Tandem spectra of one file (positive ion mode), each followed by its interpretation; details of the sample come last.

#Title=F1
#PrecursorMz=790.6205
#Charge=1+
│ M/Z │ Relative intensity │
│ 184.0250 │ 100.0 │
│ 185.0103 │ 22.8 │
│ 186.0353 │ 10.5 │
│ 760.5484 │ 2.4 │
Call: Ion formula probably C44H87NO8P+. What was isolated is the M+2 isotope of that ion. Elutes at 1319 s.

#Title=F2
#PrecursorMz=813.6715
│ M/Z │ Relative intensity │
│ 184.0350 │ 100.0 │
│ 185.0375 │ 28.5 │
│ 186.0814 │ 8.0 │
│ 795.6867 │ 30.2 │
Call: Ion formula probably C47H92N2O6P+. What was isolated is the M+2 isotope of that ion. Elutes at 1322 s.

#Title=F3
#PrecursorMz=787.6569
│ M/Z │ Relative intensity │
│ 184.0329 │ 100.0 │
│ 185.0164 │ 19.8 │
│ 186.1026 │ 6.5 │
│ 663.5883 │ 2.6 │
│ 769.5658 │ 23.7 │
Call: Ion formula probably C45H90N2O6P+. What was isolated is the M+2 isotope of that ion. Elutes at 1330 s.

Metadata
Species: Homo sapiens
Material: plasma
Extract: modified Folch chloroform/methanol
Method: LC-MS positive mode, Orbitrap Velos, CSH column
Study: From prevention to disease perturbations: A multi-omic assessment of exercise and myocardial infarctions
